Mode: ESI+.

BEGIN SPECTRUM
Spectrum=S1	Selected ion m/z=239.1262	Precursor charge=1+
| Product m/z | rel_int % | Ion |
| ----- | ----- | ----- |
| 89.061 | 4 | C4H9O2+ |
| 93.071 | 3 |  |
| 95.086 | 5 | C7H11+ |
| 97.065 | 2 |  |
| 105.071 | 4 |  |
| 113.061 | 2 |  |
| 121.102 | 3 |  |
| 123.081 | 6 | C8H11O+ |
| 135.092 | 4 |  |
| 137.097 | 3 |  |
| 147.092 | 3 |  |
| 157.102 | 4 |  |
| 163.073 | 100 | C8H12NaO2+ |
| 165.090 | 12 | C8H14NaO2+ |
| 165.103 | 4 |  |
| 177.089 | 29 | C9H14NaO2+ |
| 179.119 | 4 |  |
| 180.075 | 4 |  |
| 181.084 | 5 | C8H14NaO3+ |
| 183.114 | 11 |  |
| 191.156 | 3 |  |
| 193.135 | 3 |  |
| 197.072 | 4 |  |
| 203.155 | 4 |  |
| 209.115 | 3 |  |
| 209.166 | 4 |  |
| 221.072 | 14 |  |
| 221.167 | 27 |  |
END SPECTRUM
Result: Tentative composition C11H20NaO4+. This scan alone may not settle the call. RT 4.0 min.
Possible structures for C11H20O4 [M+Na]+ (probability): 1-acetyloxyheptyl acetate, CCCCCCC(OC(C)=O)OC(C)=O, p=12%; other, p=88%

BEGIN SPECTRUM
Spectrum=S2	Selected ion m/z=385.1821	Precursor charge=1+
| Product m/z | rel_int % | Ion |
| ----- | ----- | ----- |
| 261.108 | 100 | C8H18N2NaO6+ |
| 263.123 | 3 |  |
| 293.134 | 7 | C10H18N6NaO3+ |
| 323.145 | 23 | C11H20N6NaO4+ |
| 337.161 | 92 | C12H22N6NaO4+ |
END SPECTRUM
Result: Tentative composition C13H26N6NaO6+. RT 4.0 min.
Possible structures for C13H26N6O6 [M+Na]+ (probability): COCN(COC)c1nc(N(CO)CO)nc(N(COC)COC)n1, p=32%; COCN(CO)c1nc(N(CO)COC)nc(N(COC)COC)n1, p=12%; other, p=56%

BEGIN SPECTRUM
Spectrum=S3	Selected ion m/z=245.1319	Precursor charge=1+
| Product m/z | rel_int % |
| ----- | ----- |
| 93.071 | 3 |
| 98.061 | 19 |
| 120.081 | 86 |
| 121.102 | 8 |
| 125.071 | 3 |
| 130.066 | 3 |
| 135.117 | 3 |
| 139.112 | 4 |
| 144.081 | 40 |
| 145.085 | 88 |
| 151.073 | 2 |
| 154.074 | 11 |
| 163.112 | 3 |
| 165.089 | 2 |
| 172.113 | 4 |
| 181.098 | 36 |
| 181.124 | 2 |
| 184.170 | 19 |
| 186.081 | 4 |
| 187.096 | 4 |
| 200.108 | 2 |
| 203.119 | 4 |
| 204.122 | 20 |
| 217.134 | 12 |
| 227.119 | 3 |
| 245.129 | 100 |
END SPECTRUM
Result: Small ions: 121.102 C9H13+, 98.061 C5H8NO+. RT 4.0 min.

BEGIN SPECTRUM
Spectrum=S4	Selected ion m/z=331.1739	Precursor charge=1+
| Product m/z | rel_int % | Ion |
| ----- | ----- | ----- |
| 163.073 | 100 | C6H7N6+ |
| 169.076 | 3 |  |
| 177.089 | 55 | C7H9N6+ |
| 185.072 | 5 |  |
| 197.072 | 6 |  |
| 207.100 | 32 | C7H15N2O5+ |
| 225.110 | 5 | C8H13N6O2+ |
| 239.126 | 11 | C9H15N6O2+ |
| 255.121 | 3 |  |
END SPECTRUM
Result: Tentative composition C12H23N6O5+. RT 4.1 min.
Possible structures (probability): COCN(COC)c1nc(NC=O)nc(N(COC)COC)n1 as [M+H]+, p=8%; COCN(CO)c1nc(N(CO)COC)nc(N(CO)COC)n1 as [M+H-H2O]+, p=6%; COCN(CO)c1nc(N(CO)CO)nc(N(COC)COC)n1 as [M+H-H2O]+, p=3%; other, p=83%

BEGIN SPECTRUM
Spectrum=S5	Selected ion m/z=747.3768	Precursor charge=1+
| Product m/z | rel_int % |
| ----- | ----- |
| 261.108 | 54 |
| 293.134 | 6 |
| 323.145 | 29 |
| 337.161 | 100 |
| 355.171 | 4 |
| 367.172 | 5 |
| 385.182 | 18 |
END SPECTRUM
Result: Tentative composition C26H52N12NaO12+. RT 4.1 min.
Possible structures for C13H26N6O6 [2M+Na]+ (probability): COCN(CO)c1nc(N(CO)COC)nc(N(COC)COC)n1, p=30%; COCN(COC)c1nc(N(CO)CO)nc(N(COC)COC)n1, p=17%; other, p=53%

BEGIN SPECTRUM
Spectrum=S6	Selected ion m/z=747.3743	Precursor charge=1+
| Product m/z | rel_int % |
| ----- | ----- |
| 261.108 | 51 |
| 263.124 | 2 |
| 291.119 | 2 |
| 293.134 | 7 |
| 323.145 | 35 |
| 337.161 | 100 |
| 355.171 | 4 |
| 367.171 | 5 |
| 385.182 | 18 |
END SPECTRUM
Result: Tentative composition C26H52N12NaO12+. RT 4.1 min.
Possible structures for C13H26N6O6 [2M+Na]+ (probability): COCN(CO)c1nc(N(CO)COC)nc(N(COC)COC)n1, p=30%; COCN(COC)c1nc(N(CO)CO)nc(N(COC)COC)n1, p=17%; other, p=53%

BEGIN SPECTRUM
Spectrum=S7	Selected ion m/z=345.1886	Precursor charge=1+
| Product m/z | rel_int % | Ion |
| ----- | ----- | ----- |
| 163.073 | 49 |  |
| 177.089 | 100 |  |
| 207.100 | 46 | C7H15N2O5+ |
| 239.126 | 7 | C9H15N6O2+ |
| 253.142 | 3 |  |
| 269.136 | 3 |  |
| 283.152 | 3 |  |
END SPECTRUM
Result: Tentative composition C13H25N6O5+. This ion alone may not settle the call. RT 4.2 min.

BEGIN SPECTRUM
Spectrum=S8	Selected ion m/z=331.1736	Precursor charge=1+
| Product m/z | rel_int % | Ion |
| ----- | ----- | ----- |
| 163.073 | 100 | C6H7N6+ |
| 177.089 | 57 | C7H9N6+ |
| 207.100 | 32 |  |
| 225.110 | 8 | C8H13N6O2+ |
| 239.126 | 8 | C9H15N6O2+ |
| 269.137 | 4 |  |
END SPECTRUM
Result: Tentative composition C12H23N6O5+. RT 4.2 min.
Possible structures (probability): COCN(COC)c1nc(NC=O)nc(N(COC)COC)n1 as [M+H]+, p=8%; COCN(CO)c1nc(N(CO)COC)nc(N(CO)COC)n1 as [M+H-H2O]+, p=6%; COCN(CO)c1nc(N(CO)CO)nc(N(COC)COC)n1 as [M+H-H2O]+, p=3%; other, p=83%

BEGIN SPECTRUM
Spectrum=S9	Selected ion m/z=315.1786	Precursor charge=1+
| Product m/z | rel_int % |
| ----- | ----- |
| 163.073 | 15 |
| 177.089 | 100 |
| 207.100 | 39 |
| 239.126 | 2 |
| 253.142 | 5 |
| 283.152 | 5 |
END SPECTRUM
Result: Tentative composition C12H23N6O4+. This ion alone may not settle the call. RT 4.2 min.

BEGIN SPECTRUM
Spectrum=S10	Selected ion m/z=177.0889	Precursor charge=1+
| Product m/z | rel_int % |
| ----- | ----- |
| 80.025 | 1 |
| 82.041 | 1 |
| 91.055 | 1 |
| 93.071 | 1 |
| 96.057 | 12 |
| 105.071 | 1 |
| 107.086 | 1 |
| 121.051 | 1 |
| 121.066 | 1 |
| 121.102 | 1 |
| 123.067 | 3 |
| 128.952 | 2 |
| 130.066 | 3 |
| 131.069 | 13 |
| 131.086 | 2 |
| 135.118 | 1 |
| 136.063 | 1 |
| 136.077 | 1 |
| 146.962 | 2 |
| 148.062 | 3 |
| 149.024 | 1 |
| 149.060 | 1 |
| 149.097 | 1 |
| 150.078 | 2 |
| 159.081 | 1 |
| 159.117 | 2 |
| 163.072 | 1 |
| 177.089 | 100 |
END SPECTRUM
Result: Tentative composition C7H9N6+. May be an in-source fragment. RT 4.3 min.

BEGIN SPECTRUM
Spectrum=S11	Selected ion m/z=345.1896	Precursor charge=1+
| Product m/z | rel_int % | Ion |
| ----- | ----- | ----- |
| 151.073 | 5 |  |
| 163.073 | 48 | C6H7N6+ |
| 177.089 | 100 | C7H9N6+ |
| 207.100 | 50 | C7H15N2O5+ |
| 239.126 | 7 | C9H15N6O2+ |
| 253.141 | 3 |  |
| 269.137 | 4 |  |
| 283.152 | 3 |  |
END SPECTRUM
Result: Tentative composition C13H25N6O5+. This ion alone may not settle the call. RT 4.3 min.

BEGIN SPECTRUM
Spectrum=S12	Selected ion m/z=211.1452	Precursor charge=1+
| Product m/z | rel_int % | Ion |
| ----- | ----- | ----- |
| 81.071 | 2 | C6H9+ |
| 83.050 | 2 | C5H7O+ |
| 86.097 | 37 | C5H12N+ |
| 93.071 | 2 | C7H9+ |
| 95.086 | 3 | C7H11+ |
| 98.061 | 11 | C5H8NO+ |
| 105.071 | 2 | C8H9+ |
| 107.086 | 2 | C8H11+ |
| 109.102 | 5 | C8H13+ |
| 114.092 | 3 | C6H12NO+ |
| 119.086 | 2 | C9H11+ |
| 125.097 | 26 | C8H13O+ |
| 133.102 | 2 | C10H13+ |
| 135.117 | 3 | C10H15+ |
| 138.128 | 4 | C9H16N+ |
| 147.117 | 2 |  |
| 150.092 | 6 | C9H12NO+ |
| 151.074 | 2 |  |
| 151.095 | 25 |  |
| 155.155 | 3 | C9H19N2+ |
| 163.073 | 1 |  |
| 165.111 | 10 |  |
| 165.128 | 2 |  |
| 175.149 | 3 |  |
| 183.150 | 12 | C10H19N2O+ |
| 193.122 | 3 |  |
| 193.160 | 1 |  |
| 211.145 | 100 | C11H19N2O2+ precursor |
END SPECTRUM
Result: Tentative composition C11H19N2O2+. Class: Carboxylic acids and derivatives. RT 4.4 min.
Possible structures for C11H18N2O2 [M+H]+ (probability): Cyclo(proline-leucine), CC(C)CC1NC(=O)C2CCCN2C1=O, p=9%; CCCCC1NC(=O)C2CCCN2C1=O, p=3%; other, p=88%

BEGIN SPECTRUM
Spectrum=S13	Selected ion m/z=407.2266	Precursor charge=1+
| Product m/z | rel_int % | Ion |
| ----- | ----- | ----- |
| 163.073 | 20 | C6H7N6+ |
| 177.089 | 100 | C7H9N6+ |
| 207.100 | 96 | C8H11N6O+ |
| 239.126 | 16 | C8H19N2O6+ |
| 253.142 | 7 | C9H21N2O6+ |
| 269.136 | 2 |  |
| 283.152 | 52 | C10H23N2O7+ |
| 301.163 | 7 | C11H21N6O4+ |
| 315.178 | 4 | C12H23N6O4+ |
| 329.194 | 4 |  |
END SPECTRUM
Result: C15H31N6O7+; most likely C15H30N6O7 as [M+H]+. No structure assigned. RT 4.4 min.
Possible structures for C15H30N6O7 [M+H]+ (probability): COCOCN(COC)c1nc(N(CO)COC)nc(N(COC)COC)n1, p=49%; other, p=51%

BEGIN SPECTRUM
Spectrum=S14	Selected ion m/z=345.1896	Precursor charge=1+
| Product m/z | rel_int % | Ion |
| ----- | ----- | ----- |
| 163.073 | 41 |  |
| 177.089 | 100 |  |
| 207.100 | 43 | C7H15N2O5+ |
| 239.126 | 6 | C9H15N6O2+ |
| 253.141 | 4 |  |
| 269.137 | 3 |  |
| 283.152 | 3 |  |
END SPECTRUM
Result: Tentative composition C13H25N6O5+. This ion alone may not settle the call. RT 4.4 min.

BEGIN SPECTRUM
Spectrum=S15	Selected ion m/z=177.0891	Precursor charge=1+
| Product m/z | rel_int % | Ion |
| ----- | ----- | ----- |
| 79.055 | 2 | C6H7+ |
| 80.025 | 2 |  |
| 81.071 | 5 | C6H9+ |
| 82.041 | 2 |  |
| 83.086 | 3 | C6H11+ |
| 85.066 | 1 | C5H9O+ |
| 91.055 | 1 |  |
| 93.071 | 7 | C7H9+ |
| 94.041 | 2 |  |
| 95.086 | 11 | C7H11+ |
| 96.057 | 13 |  |
| 97.102 | 1 |  |
| 107.086 | 15 | C8H11+ |
| 109.102 | 3 | C8H13+ |
| 113.097 | 1 |  |
| 121.052 | 2 |  |
| 121.102 | 32 |  |
| 123.067 | 4 |  |
| 131.069 | 3 |  |
| 133.077 | 2 |  |
| 135.118 | 5 |  |
| 136.062 | 2 |  |
| 148.062 | 3 |  |
| 149.133 | 2 |  |
| 150.078 | 2 |  |
| 159.117 | 1 |  |
| 163.074 | 1 |  |
| 177.089 | 100 | C9H14NaO2+ precursor |
END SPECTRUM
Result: C9H14NaO2+; most likely C9H14O2 as [M+Na]+. No structure assigned. This ion alone may not settle the call. RT 4.4 min.

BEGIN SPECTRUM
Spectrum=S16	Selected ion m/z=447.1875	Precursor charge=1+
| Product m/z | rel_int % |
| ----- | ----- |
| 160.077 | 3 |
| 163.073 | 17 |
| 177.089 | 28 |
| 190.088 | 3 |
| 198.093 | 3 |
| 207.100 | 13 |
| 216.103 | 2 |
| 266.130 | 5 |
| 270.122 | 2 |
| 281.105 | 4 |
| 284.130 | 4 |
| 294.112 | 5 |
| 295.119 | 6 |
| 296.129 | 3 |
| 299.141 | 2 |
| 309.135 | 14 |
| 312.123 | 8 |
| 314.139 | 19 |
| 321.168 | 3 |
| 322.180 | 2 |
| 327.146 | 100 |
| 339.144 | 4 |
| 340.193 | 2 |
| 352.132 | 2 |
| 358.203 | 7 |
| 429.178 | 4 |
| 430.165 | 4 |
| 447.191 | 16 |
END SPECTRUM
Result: Tentative formulas, best first: C19H28N4NaO7+ 0.11. RT 4.5 min.

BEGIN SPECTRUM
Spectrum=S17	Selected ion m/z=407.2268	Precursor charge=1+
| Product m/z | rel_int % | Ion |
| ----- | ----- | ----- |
| 163.073 | 45 | C6H7N6+ |
| 177.089 | 100 | C7H9N6+ |
| 207.100 | 86 | C8H11N6O+ |
| 239.126 | 13 | C8H19N2O6+ |
| 253.142 | 12 | C9H21N2O6+ |
| 269.137 | 23 | C9H21N2O7+ |
| 283.152 | 29 | C10H23N2O7+ |
| 301.163 | 4 | C11H21N6O4+ |
| 315.178 | 2 |  |
| 345.190 | 2 |  |
END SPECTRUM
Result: C15H31N6O7+; most likely C15H30N6O7 as [M+H]+. No structure assigned. RT 4.5 min.
Possible structures for C15H30N6O7 [M+H]+ (probability): COCOCN(COC)c1nc(N(CO)COC)nc(N(COC)COC)n1, p=49%; other, p=51%

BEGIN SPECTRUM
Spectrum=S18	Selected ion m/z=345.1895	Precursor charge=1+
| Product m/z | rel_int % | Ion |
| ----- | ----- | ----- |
| 163.073 | 46 | C6H7N6+ |
| 177.089 | 100 | C7H9N6+ |
| 207.100 | 49 | C7H15N2O5+ |
| 239.126 | 8 | C9H15N6O2+ |
| 253.141 | 4 |  |
| 269.137 | 3 |  |
| 283.152 | 3 |  |
END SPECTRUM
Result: Tentative composition C13H25N6O5+. This ion alone may not settle the call. RT 4.6 min.

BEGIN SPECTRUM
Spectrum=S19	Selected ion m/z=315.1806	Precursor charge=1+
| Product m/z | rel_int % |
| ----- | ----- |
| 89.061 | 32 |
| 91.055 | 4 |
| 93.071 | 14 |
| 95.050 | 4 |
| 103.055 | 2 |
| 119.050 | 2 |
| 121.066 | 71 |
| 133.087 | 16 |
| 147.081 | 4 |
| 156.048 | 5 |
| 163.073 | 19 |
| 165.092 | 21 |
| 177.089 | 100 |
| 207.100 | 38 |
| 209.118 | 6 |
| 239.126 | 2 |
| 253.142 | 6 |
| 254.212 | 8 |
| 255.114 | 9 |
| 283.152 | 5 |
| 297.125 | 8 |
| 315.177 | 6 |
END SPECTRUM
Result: Tentative composition C16H27O6+. This spectrum alone may not be enough to confirm it. Some main peaks are unassigned, so the spectrum may be mixed. RT 4.6 min.

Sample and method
The study covers: Epicoccum, Bacillus
Acquired on: Q Exactive
Preparation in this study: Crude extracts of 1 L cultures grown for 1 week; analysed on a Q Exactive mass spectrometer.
Run details: setting: light; material: crude extract of culture; time: 1 week
Project: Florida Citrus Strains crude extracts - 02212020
Tags: citrus
